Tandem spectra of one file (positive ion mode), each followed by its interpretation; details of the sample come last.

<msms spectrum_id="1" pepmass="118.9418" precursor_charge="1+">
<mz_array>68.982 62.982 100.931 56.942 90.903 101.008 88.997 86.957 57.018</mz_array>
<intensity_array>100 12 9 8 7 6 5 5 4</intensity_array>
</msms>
Reads as inorganic or metal-containing ion. It comes off at 19.2 min.

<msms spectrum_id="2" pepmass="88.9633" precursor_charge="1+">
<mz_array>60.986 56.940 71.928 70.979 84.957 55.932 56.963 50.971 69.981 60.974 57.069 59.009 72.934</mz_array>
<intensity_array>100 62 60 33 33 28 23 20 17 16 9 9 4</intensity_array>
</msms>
Reads as inorganic or metal-containing ion. It comes off at 19.1 min.

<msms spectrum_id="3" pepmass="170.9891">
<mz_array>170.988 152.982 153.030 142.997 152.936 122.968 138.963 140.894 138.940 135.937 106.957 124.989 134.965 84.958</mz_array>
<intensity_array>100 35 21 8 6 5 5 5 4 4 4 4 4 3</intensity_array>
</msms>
Reads as inorganic or metal-containing ion. It comes off at 18.9 min.

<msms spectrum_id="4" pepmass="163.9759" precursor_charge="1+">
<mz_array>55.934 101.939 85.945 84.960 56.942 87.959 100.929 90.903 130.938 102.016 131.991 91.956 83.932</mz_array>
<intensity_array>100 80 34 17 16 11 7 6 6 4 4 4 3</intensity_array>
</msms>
Reads as inorganic or metal-containing ion. It comes off at 19.2 min.

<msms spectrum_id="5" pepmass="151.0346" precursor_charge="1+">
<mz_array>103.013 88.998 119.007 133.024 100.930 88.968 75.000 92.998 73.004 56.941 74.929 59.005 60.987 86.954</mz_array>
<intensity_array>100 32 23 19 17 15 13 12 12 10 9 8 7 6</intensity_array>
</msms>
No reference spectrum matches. Formula candidates: C3H7N2O5+ 0.79. Top candidate: [M+H]+ of C3H6N2O5. Assuming C3H7N2O5+: peaks explained: 133.024 C3H5N2O4+, 119.007 C2H3N2O4+, 103.013 C2H3N2O3+. Neutral losses: H2O to 133.024, CH4O to 119.007. It comes off at 19.1 min.

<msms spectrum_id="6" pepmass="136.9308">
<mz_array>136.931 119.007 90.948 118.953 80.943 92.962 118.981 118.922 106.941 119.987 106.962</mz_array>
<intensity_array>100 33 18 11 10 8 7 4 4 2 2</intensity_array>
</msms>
Reads as inorganic or metal-containing ion. It comes off at 18.9 min.

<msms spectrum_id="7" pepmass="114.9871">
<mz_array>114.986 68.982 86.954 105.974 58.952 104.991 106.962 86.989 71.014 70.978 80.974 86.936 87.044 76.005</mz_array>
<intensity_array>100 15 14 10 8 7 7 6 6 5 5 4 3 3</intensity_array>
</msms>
Reads as inorganic or metal-containing ion. It comes off at 19.0 min.

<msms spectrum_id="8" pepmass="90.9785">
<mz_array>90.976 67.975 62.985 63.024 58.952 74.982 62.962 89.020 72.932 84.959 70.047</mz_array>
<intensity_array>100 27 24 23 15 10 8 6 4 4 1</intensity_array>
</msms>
Reads as inorganic or metal-containing ion. It comes off at 19.0 min.

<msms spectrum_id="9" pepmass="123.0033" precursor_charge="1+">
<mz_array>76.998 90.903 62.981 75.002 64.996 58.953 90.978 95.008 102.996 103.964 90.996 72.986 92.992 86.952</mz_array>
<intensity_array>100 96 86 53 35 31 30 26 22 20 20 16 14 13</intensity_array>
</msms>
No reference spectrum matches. No formula scored well. Neutral losses: CO to 95.008, CH4O to 90.978, CH2O2 to 76.998, C2H4O2 to 62.981. It comes off at 18.9 min.

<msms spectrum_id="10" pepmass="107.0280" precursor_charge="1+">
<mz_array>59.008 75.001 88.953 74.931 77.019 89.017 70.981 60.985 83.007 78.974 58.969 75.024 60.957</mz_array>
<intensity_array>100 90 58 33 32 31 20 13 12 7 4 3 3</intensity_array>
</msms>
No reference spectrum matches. No formula scored well. Neutral losses: H2O to 89.017, CH4O to 75.001. It comes off at 19.1 min.

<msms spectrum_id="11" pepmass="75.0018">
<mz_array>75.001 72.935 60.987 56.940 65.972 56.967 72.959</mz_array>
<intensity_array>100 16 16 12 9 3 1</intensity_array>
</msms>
Reads as inorganic or metal-containing ion. It comes off at 19.0 min.

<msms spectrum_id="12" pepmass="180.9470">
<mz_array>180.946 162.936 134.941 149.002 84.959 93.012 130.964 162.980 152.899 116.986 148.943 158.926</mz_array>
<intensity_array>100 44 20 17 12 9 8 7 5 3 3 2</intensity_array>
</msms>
Reads as inorganic or metal-containing ion. It comes off at 19.1 min.

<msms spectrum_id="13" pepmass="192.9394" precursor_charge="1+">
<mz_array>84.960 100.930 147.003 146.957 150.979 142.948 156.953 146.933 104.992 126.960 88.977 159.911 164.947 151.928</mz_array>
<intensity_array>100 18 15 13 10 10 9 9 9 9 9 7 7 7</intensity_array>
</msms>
Reads as inorganic or metal-containing ion. It comes off at 19.2 min.

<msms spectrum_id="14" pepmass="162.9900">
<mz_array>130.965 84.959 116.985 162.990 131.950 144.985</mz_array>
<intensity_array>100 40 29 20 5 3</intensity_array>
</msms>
Reads as inorganic or metal-containing ion. It comes off at 19.0 min.

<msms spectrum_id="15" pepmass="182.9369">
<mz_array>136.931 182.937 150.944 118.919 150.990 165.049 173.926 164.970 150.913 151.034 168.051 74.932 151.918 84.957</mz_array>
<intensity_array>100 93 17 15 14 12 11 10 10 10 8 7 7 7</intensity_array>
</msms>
Best ion formula, uncertain: C5H2ClNaO2P+. A better scan would help confirm this. It comes off at 19.2 min.

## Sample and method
Species: Mus musculus
Mass spectrometer: 6545 Q-TOF LC/MS
Extract: chloroform-methanol-water (1:3:1)
Health: healthy
Latitude and longitude as deposited: 40.00 N, 83.02 W
Treatment: untreated
Material: bronchoalveolar lavage fluid
Study: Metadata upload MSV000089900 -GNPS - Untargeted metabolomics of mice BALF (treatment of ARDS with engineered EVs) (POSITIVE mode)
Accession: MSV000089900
